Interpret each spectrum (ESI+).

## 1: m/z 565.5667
picco 80.9490: 4 / picco 184.8883: 5 / picco 281.2941: 27 / picco 282.2795: 92 C18H36NO+ / picco 283.2834: 17
picco 284.2917: 4 / picco 284.8132: 4 / picco 299.3070: 19 C18H39N2O+ / picco 300.3002: 3 / picco 309.3265: 17 C20H41N2+
picco 310.3121: 100 C20H40NO+ / picco 311.3188: 20 / picco 327.3387: 26 C20H43N2O+ / picco 565.5695: 14 C36H73N2O2+ (precursor)
What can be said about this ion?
Likely N-[2-(hexadecanoylamino)ethyl]octadecanamide, CCCCCCCCCCCCCCCCCC(=O)NCCNC(=O)CCCCCCCCCCCCCCC or a close isomer (C36H72N2O2, [M+H]+). Class: Fatty Acyls. Confidence 0.73. RT 9.9 min.
Structure candidates for C36H72N2O2 [M+H]+, most likely first: N-[2-(hexadecanoylamino)ethyl]octadecanamide, CCCCCCCCCCCCCCCCCC(=O)NCCNC(=O)CCCCCCCCCCCCCCC: 0.73; something else: 0.27

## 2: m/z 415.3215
picco 119.0866: 14 C9H11+ / picco 133.1016: 17 C10H13+ / picco 145.1014: 35 C11H13+ / picco 161.1295: 14 / picco 213.1634: 19
picco 227.1792: 15 / picco 254.2013: 13 / picco 255.2158: 13 / picco 287.1994: 15 / picco 289.2162: 12 C19H29O2+
picco 315.2318: 11 C21H31O2+ / picco 397.3098: 100 C27H41O2+ (H2O lost) / picco 398.3142: 34 / picco 413.2687: 15
Identity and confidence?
Likely trihydroxycholestanoic acid, CC(CCCC(C)C1CCC2C3C(O)CC4CC(O)CCC4(C)C3CC(O)C12C)C(=O)O or a close isomer (C27H46O5, [M+H-2H2O]+). Class: Steroids and steroid derivatives. Confidence 0.83. RT 6.2 min.
Structure candidates for C27H46O5 [M+H-2H2O]+, most likely first: trihydroxycholestanoic acid, CC(CCCC(C)C1CCC2C3C(O)CC4CC(O)CCC4(C)C3CC(O)C12C)C(=O)O: 0.21; CC(CCCC(C)C1CC(O)C2C3C(O)CC4CC(O)CCC4(C)C3CCC12C)C(=O)O: 0.06; CCC1C(O)C2C(CC(O)C3(C)C(C(C)CC(C)C(=O)O)CCC23)C2(C)CCC(O)CC12: 0.04; something else: 0.69

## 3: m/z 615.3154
picco 146.0581: 7 C7H9NNaO+ / picco 202.0846: 31 C10H13NNaO2+ / picco 203.0856: 3 / picco 313.1525: 100 / picco 314.1535: 15
picco 325.1543: 46 / picco 326.1571: 6 / picco 337.1082: 3 / picco 431.2703: 3 / picco 490.2326: 6 C26H33N3NaO5+
picco 491.2257: 5 / picco 597.2817: 3 / picco 615.3134: 29 C33H44N4NaO6+ (precursor)
Annotation?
[M+Na]+ of C33H44N4O6, probably Urobilinogen, CCC1=C(C)C(Cc2[nH]c(Cc3[nH]c(CC4NC(=O)C(C)=C4CC)c(C)c3CCC(=O)O)c(CCC(=O)O)c2C)NC1=O. Confidence 0.72. RT 5.4 min.
Structure candidates for C33H44N4O6 [M+Na]+, most likely first: Urobilinogen, CCC1=C(C)C(Cc2[nH]c(Cc3[nH]c(CC4NC(=O)C(C)=C4CC)c(C)c3CCC(=O)O)c(CCC(=O)O)c2C)NC1=O: 0.72; CCC1=C(C)C(Cc2[nH]c(Cc3[nH]c(CC4NC(=O)C(CC)=C4C)c(C)c3CCC(=O)O)c(CCC(=O)O)c2C)NC1=O: 0.08; something else: 0.20

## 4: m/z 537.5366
picco 223.0671: 5 / picco 225.0449: 6 / picco 253.0362: 5 / picco 256.2624: 5 / picco 281.2943: 17
picco 282.2805: 100 C18H36NO+ / picco 283.2846: 34 / picco 299.3047: 23 / picco 318.7898: 6 / picco 336.7974: 6
picco 363.7795: 6 / picco 365.1691: 9 / picco 381.8002: 8 / picco 537.5414: 6 C34H69N2O2+ (precursor)
Best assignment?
Tentatively N-[2-(hexadecanoylamino)ethyl]hexadecanamide, CCCCCCCCCCCCCCCC(=O)NCCNC(=O)CCCCCCCCCCCCCCC or a related isomer (C34H68N2O2, [M+H]+). Class: Fatty Acyls. Confidence 0.63. RT 10.0 min.
Structure candidates for C34H68N2O2 [M+H]+, most likely first: N-[2-(hexadecanoylamino)ethyl]hexadecanamide, CCCCCCCCCCCCCCCC(=O)NCCNC(=O)CCCCCCCCCCCCCCC: 0.63; something else: 0.37

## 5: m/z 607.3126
picco 148.0764: 24 C9H10NO+ / picco 166.0866: 100 C9H12NO2+ / picco 167.0898: 6 / picco 168.1019: 29 C9H14NO2+ / picco 180.1029: 36 C10H14NO2+
picco 273.1626: 19 / picco 287.1397: 6 C16H19N2O3+ / picco 291.1717: 28 C16H23N2O3+ / picco 293.1865: 10 C16H25N2O3+ / picco 299.1427: 7
picco 303.1719: 19 C17H23N2O3+ / picco 305.1479: 13 / picco 466.2300: 6 / picco 482.2257: 5
Identity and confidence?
C33H43N4O7+; most likely C33H42N4O7 as [M+H]+. No structure assigned. Class: Tetrapyrroles and derivatives. Confidence 0.70. RT 4.9 min.

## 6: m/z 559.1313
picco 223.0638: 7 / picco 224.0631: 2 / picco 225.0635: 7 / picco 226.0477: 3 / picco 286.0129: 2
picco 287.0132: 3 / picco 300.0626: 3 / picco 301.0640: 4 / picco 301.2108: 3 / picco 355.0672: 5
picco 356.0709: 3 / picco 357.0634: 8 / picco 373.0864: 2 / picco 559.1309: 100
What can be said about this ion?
Likely siloxane background ion. A better scan would help confirm this. Confidence 0.93. RT 8.5 min.

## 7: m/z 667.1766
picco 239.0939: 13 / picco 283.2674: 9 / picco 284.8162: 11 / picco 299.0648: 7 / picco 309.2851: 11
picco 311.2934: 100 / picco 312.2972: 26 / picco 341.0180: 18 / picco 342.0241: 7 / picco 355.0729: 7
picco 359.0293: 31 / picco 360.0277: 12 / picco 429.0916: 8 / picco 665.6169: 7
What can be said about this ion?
Likely siloxane background ion. Confidence 0.95. RT 9.6 min.

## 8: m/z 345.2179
picco 146.0600: 37 C9H8NO+ / picco 147.0566: 19 C8H7N2O+ / picco 161.0716: 16 C9H9N2O+ / picco 162.0558: 12 C9H8NO2+ / picco 180.1018: 12 C10H14NO2+
picco 184.0755: 18 C12H10NO+ / picco 187.0865: 14 C11H11N2O+ / picco 206.0679: 14 / picco 216.0676: 12 / picco 219.0768: 19 C11H11N2O3+
picco 284.2007: 45 C19H26NO+ (CH3NO2 lost) / picco 285.1975: 100 C18H25N2O+ (C2H4O2 lost) / picco 286.1994: 17 / picco 345.2185: 28 C20H29N2O3+ (precursor)
Annotation?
C20H29N2O3+; most likely C20H28N2O3 as [M+H]+. No structure assigned. Confidence 0.84. RT 5.5 min.

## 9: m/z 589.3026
picco 299.1404: 16 C17H19N2O3+ / picco 333.1847: 7 / picco 346.1927: 11 C22H24N3O+ / picco 348.2076: 20 C22H26N3O+ / picco 392.1975: 14 C23H26N3O3+
picco 405.2046: 6 C21H29N2O6+ / picco 406.2142: 20 C24H28N3O3+ / picco 421.2354: 19 C22H33N2O6+ / picco 447.2164: 8 / picco 464.2180: 100 C26H30N3O5+
picco 465.2250: 78 / picco 466.2325: 58 / picco 467.2371: 14 / picco 589.3021: 26 C33H41N4O6+ (precursor)
Annotation?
C33H41N4O6+; most likely C33H40N4O6 as [M+H]+. No structure assigned. Class: Tetrapyrroles and derivatives. Confidence 0.87. RT 4.7 min.
Structure candidates for C33H40N4O6 [M+H]+, most likely first: CC=C1C(=CC2=NC(=Cc3[nH]c(CC4NC(=O)C(CC)=C4C)c(C)c3CCC(=O)O)C(CCC(=O)O)=C2C)NC(=O)C1C (in silico): 0.13; something else: 0.87

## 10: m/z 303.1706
picco 148.0769: 7 C9H10NO+ / picco 166.0870: 8 C9H12NO2+ / picco 180.1024: 7 C10H14NO2+ / picco 198.1280: 7 C14H16N+ / picco 214.1089: 8
picco 215.1174: 25 / picco 215.1563: 8 / picco 227.1223: 7 / picco 228.1256: 11 C14H16N2O+• / picco 229.1356: 13
picco 230.1402: 15 / picco 243.1489: 100 C15H19N2O+ (C2H4O2 lost) / picco 244.1535: 14 / picco 303.1690: 25 C17H23N2O3+ (precursor)
Which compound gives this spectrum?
C17H23N2O3+; most likely C17H22N2O3 as [M+H]+. No structure assigned. A better scan would help confirm this. Confidence 0.88. RT 5.0 min.

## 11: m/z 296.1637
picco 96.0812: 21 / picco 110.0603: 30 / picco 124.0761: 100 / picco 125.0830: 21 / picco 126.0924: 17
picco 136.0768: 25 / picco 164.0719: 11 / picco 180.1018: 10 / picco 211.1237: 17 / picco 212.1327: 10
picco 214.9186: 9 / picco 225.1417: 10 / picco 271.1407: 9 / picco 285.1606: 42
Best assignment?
Low-mass fragments fit 136.0768 C8H10NO+, 126.0924 C7H12NO+, 124.0761 C7H10NO+, 110.0603 C6H8NO+, 96.0812 C6H10N+. Formula: undetermined. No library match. RT 4.2 min.

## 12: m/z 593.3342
picco 285.1629: 4 / picco 343.1656: 100 C19H23N2O4+ / picco 344.1712: 95 C14H24N4O6+• / picco 345.1794: 20 C14H25N4O6+ / picco 467.2461: 12 C28H35O6+
picco 468.2490: 19 C26H34N3O5+ / picco 469.1538: 6 / picco 469.2511: 18 C30H33N2O3+ / picco 470.2706: 11 C31H36NO3+ / picco 487.1751: 6
picco 488.1744: 5 / picco 591.3176: 18 / picco 593.3325: 27 C33H45N4O6+ (precursor)
Annotation?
C33H45N4O6+; most likely C33H44N4O6 as [M+H]+. No structure assigned. Class: Tetrapyrroles and derivatives. Confidence 0.87. RT 4.3 min.
Structure candidates for C33H44N4O6 [M+H]+, most likely first: CCC1=C(C)C(=O)NC1CC1=NC(=Cc2[nH]c(CC3NC(=O)C(CC)C3C)c(C)c2CCC(=O)O)C(CCC(=O)O)=C1C (in silico): 0.12; CCC=C(C)C(Cc1[nH]c(C=C2N=C(CC3NC(=O)C(C)=C3CC)C(C)=C2CCC(=O)O)c(CCC(=O)O)c1C)NC=O: 0.04; something else: 0.84

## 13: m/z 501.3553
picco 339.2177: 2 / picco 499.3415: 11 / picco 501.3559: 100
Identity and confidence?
Tentative composition C29H50NaO5+. A better scan would help confirm this. RT 7.3 min.

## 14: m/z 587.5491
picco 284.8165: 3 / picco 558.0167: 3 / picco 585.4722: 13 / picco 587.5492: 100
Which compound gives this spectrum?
The ion is C36H72N2NaO2+. Another ion of the same compound would help confirm this. RT 9.9 min.

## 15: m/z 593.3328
picco 341.1521: 5 C19H21N2O4+ / picco 342.1519: 5 / picco 343.1670: 100 C19H23N2O4+ / picco 344.1730: 76 C19H24N2O4+• / picco 345.1780: 20
picco 346.1859: 3 / picco 466.2342: 8 C26H32N3O5+ / picco 467.2415: 4 / picco 468.2496: 16 C26H34N3O5+ / picco 469.2572: 12 C26H35N3O5+•
picco 470.2661: 15 C26H36N3O5+ / picco 471.2708: 3 / picco 591.3209: 10 / picco 593.3334: 15 C33H45N4O6+ (precursor)
What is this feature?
C33H45N4O6+; most likely C33H44N4O6 as [M+H]+. No structure assigned. Class: Tetrapyrroles and derivatives. Confidence 0.88. RT 4.3 min.
Structure candidates for C33H44N4O6 [M+H]+, most likely first: CCC1=C(C)C(=O)NC1CC1=NC(=Cc2[nH]c(CC3NC(=O)C(CC)C3C)c(C)c2CCC(=O)O)C(CCC(=O)O)=C1C (in silico): 0.12; CCC=C(C)C(Cc1[nH]c(C=C2N=C(CC3NC(=O)C(C)=C3CC)C(C)=C2CCC(=O)O)c(CCC(=O)O)c1C)NC=O: 0.04; something else: 0.84

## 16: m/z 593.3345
picco 124.0763: 7 C7H10NO+ / picco 180.1023: 100 C10H14NO2+ / picco 181.1057: 11 / picco 303.1706: 50 C17H23N2O3+ / picco 304.1738: 8
picco 343.1651: 11 C19H23N2O4+ / picco 344.1731: 9 / picco 468.2493: 7 C26H34N3O5+ / picco 469.2511: 3
Identity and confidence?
Tentatively Urobilinogen, CCC1=C(C)C(Cc2[nH]c(Cc3[nH]c(CC4NC(=O)C(C)=C4CC)c(C)c3CCC(=O)O)c(CCC(=O)O)c2C)NC1=O (C33H44N4O6, [M+H]+). Class: Tetrapyrroles and derivatives. Confidence 0.65. RT 5.4 min.
Structure candidates for C33H44N4O6 [M+H]+, most likely first: Urobilinogen, CCC1=C(C)C(Cc2[nH]c(Cc3[nH]c(CC4NC(=O)C(C)=C4CC)c(C)c3CCC(=O)O)c(CCC(=O)O)c2C)NC1=O: 0.65; CCC1=C(C)C(Cc2[nH]c(Cc3[nH]c(CC4NC(=O)C(CC)=C4C)c(C)c3CCC(=O)O)c(CCC(=O)O)c2C)NC1=O: 0.06; something else: 0.29

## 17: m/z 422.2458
picco 83.0847: 7 / picco 130.0652: 100 C9H8N+ / picco 131.0698: 8 / picco 168.1028: 32 C9H14NO2+ / picco 169.1044: 5
picco 170.1091: 4 / picco 180.1026: 38 C10H14NO2+ / picco 240.2341: 6 / picco 295.1422: 6 / picco 296.1509: 4
picco 357.2381: 5
Which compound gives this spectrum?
C25H32N3O3+; most likely C25H31N3O3 as [M+H]+. No structure assigned. Confidence 0.87. RT 5.3 min.

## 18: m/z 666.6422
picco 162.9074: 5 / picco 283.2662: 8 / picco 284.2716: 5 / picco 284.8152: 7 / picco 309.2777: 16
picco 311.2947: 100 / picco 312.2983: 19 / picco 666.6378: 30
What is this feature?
Likely siloxane background ion. A better scan would help confirm this. Confidence 0.93. RT 9.4 min.

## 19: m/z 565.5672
picco 281.2953: 17 C18H37N2+ / picco 282.2797: 100 C18H36NO+ / picco 283.2825: 16 / picco 299.3059: 25 C18H39N2O+ / picco 300.3080: 4
picco 309.3269: 18 C20H41N2+ / picco 310.3119: 94 C20H40NO+ / picco 311.3148: 21 / picco 312.3190: 3 / picco 327.3377: 19 C20H43N2O+
picco 328.3425: 5 / picco 565.5685: 9 C36H73N2O2+ (precursor)
What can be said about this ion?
Likely N-[2-(hexadecanoylamino)ethyl]octadecanamide, CCCCCCCCCCCCCCCCCC(=O)NCCNC(=O)CCCCCCCCCCCCCCC or a close isomer (C36H72N2O2, [M+H]+). Confidence 0.73. RT 10.0 min.
Structure candidates for C36H72N2O2 [M+H]+, most likely first: N-[2-(hexadecanoylamino)ethyl]octadecanamide, CCCCCCCCCCCCCCCCCC(=O)NCCNC(=O)CCCCCCCCCCCCCCC: 0.73; something else: 0.27

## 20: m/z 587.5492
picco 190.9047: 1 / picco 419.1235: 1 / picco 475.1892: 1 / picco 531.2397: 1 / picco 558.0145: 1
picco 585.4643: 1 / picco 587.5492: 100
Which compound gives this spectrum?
The ion is C36H72N2NaO2+. Another ion of the same compound would help confirm this. RT 10.0 min.

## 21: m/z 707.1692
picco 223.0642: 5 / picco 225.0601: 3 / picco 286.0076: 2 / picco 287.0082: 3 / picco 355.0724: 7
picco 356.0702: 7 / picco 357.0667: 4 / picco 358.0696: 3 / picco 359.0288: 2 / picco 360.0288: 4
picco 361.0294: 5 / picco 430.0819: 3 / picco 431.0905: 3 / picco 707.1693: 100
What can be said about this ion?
Likely siloxane background ion. A better scan would help confirm this. Confidence 0.93. RT 9.5 min.

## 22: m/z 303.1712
picco 124.0756: 11 C7H10NO+ / picco 148.0763: 9 C9H10NO+ / picco 166.0876: 13 C9H12NO2+ / picco 180.1020: 8 C10H14NO2+ / picco 213.1004: 9
picco 214.1108: 10 C13H14N2O+• / picco 215.1185: 12 C13H15N2O+ (C4H8O2 lost) / picco 215.1551: 9 C14H19N2+ (C3H4O3 lost) / picco 228.1282: 14 / picco 229.1322: 10
picco 230.1419: 13 C14H18N2O+• / picco 243.1491: 100 C15H19N2O+ (C2H4O2 lost) / picco 244.1522: 19 / picco 303.1698: 28 C17H23N2O3+ (precursor)
What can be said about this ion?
Tentatively CCC1=C(C)C(=O)NC1=Cc1[nH]c(C)c(CCC(=O)O)c1C or a related isomer (C17H22N2O3, [M+H]+). Class: Tetrapyrroles and derivatives. Confidence 0.51. RT 4.9 min.
Structure candidates for C17H22N2O3 [M+H]+, most likely first: CCC1=C(C)C(=O)NC1=Cc1[nH]c(C)c(CCC(=O)O)c1C: 0.10; CCC1=C(CC)C(=Cc2[nH]cc(CCC(=O)O)c2C)NC1=O: 0.04; CCC1=C(C)C(=O)NC1=Cc1cc(C)c(CCCC(=O)O)[nH]1: 0.03; something else: 0.83

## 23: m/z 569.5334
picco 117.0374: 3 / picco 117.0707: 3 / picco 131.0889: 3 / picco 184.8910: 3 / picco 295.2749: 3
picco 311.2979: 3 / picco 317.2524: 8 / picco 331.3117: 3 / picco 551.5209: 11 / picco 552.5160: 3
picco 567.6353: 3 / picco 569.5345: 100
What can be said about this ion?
Likely inorganic or metal-containing ion. A better scan would help confirm this. Confidence 0.78. RT 8.5 min.

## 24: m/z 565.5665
picco 281.2945: 11 / picco 282.2798: 100 C18H36NO+ / picco 283.2827: 17 / picco 284.2919: 2 / picco 299.3076: 27 C18H39N2O+
picco 300.3097: 5 / picco 309.3292: 18 / picco 310.3117: 90 C20H40NO+ / picco 311.3150: 19 / picco 312.3212: 2
picco 327.3387: 24 C20H43N2O+ / picco 328.3361: 3 / picco 565.5699: 7 C36H73N2O2+ (precursor)
Identity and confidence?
Likely N-[2-(hexadecanoylamino)ethyl]octadecanamide, CCCCCCCCCCCCCCCCCC(=O)NCCNC(=O)CCCCCCCCCCCCCCC or a close isomer (C36H72N2O2, [M+H]+). Class: Fatty Acyls. Confidence 0.73. RT 9.9 min.
Structure candidates for C36H72N2O2 [M+H]+, most likely first: N-[2-(hexadecanoylamino)ethyl]octadecanamide, CCCCCCCCCCCCCCCCCC(=O)NCCNC(=O)CCCCCCCCCCCCCCC: 0.73; something else: 0.27

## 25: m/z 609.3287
picco 124.0781: 6 / picco 164.0701: 3 / picco 180.1021: 100 C10H14NO2+ / picco 181.1060: 11 / picco 182.0820: 6 C9H12NO3+
picco 287.1393: 4 / picco 301.1587: 2 / picco 303.1703: 61 C17H23N2O3+ / picco 304.1742: 11 / picco 317.1497: 2
picco 361.1781: 2 / picco 484.2449: 3 / picco 486.2623: 2
Annotation?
Tentative composition C33H45N4O7+. Confidence 0.87. RT 4.6 min.

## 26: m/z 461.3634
picco 81.0695: 6 C6H9+ / picco 95.0869: 10 / picco 123.1166: 7 C9H15+ / picco 135.1151: 7 / picco 149.0940: 8
picco 163.1133: 10 / picco 165.0918: 100 C10H13O2+ / picco 166.0943: 11 / picco 177.0928: 7 / picco 191.1062: 16
picco 203.1066: 9 C13H15O2+ / picco 205.1220: 15 C13H17O2+ / picco 415.3206: 6 C27H43O3+ (C2H6O lost) / picco 443.3484: 8
What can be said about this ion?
C29H49O4+; most likely C29H48O4 as [M+H]+. No structure assigned. Class: Prenol lipids. Confidence 0.83. RT 7.4 min.
Structure candidates for C29H48O4 [M+H]+, most likely first: 13'-carboxy-alpha-tocopherol, Cc1c(C)c2c(c(C)c1O)CCC(C)(CCCC(C)CCCC(C)CCCC(C)C(=O)O)O2: 0.30; Cc1c(O)cc2c(c1C)OC(C)(CCCC(C)C(CCC(C)CCCC(C)C)C(=O)O)CC2: 0.05; something else: 0.65

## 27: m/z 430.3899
picco 121.1037: 4 / picco 165.0912: 15 C10H13O2+ / picco 311.2964: 100 C20H39O2+ / picco 312.2983: 38 / picco 430.3918: 11 C25H52NO4+ (precursor)
Identity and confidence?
The ion is C25H52NO4+. A better scan would help confirm this. Confidence 0.96. RT 7.4 min.

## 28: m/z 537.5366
picco 253.0440: 4 / picco 256.2699: 5 / picco 281.2944: 10 / picco 282.2804: 100 C18H36NO+ / picco 283.2827: 23
picco 299.3064: 25 C18H39N2O+ / picco 309.1031: 8 / picco 318.7919: 8 / picco 336.8076: 5 / picco 365.1660: 6
picco 381.7971: 5 / picco 408.7863: 6 / picco 426.8012: 4 / picco 537.5342: 5 C34H69N2O2+ (precursor)
What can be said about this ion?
Tentatively N-[2-(hexadecanoylamino)ethyl]hexadecanamide, CCCCCCCCCCCCCCCC(=O)NCCNC(=O)CCCCCCCCCCCCCCC or a related isomer (C34H68N2O2, [M+H]+). Class: Fatty Acyls. Confidence 0.64. RT 10.0 min.
Structure candidates for C34H68N2O2 [M+H]+, most likely first: N-[2-(hexadecanoylamino)ethyl]hexadecanamide, CCCCCCCCCCCCCCCC(=O)NCCNC(=O)CCCCCCCCCCCCCCC: 0.64; something else: 0.36

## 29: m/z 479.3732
picco 109.1029: 11 / picco 137.1342: 10 / picco 149.0964: 7 C10H13O+ / picco 165.0912: 100 C10H13O2+ / picco 166.0943: 14
picco 177.0910: 9 C11H13O2+ / picco 189.1263: 8 / picco 191.1077: 15 C12H15O2+ / picco 203.1082: 11 C13H15O2+ / picco 205.1214: 23
picco 217.1255: 9 / picco 219.1349: 8 / picco 231.1379: 22 C15H19O2+ / picco 425.3451: 14
Annotation?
C29H51O5+; most likely C29H50O5 as [M+H]+. No structure assigned. Class: Prenol lipids. A better scan would help confirm this. Confidence 0.90. RT 6.8 min.
Structure candidates for C29H50O5 [M+H]+, most likely first: Cc1c(C)c2c(c(C)c1O)CCC(C)(CCCC(C)CCCC(C)(O)CCC(O)C(C)(C)O)O2: 0.41; Cc1c(C)c2c(c(C)c1O)CCC(C)(CCCC(CO)CCCC(CO)CCCC(C)CO)O2: 0.08; CCC(O)C(O)CCC(C)(O)CCCC(C)CCCC1(C)CCc2c(C)c(O)c(C)c(C)c2O1: 0.06; something else: 0.45

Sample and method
Species: Acinonyx jubatus
Acquired on: maXis
Study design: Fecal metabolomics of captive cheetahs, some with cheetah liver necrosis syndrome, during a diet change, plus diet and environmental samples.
Treatment: pre-transition diet
Material: feces
Health: healthy
Dataset: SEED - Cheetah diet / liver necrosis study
Tags: cheetah, liver, diet, food, fecal
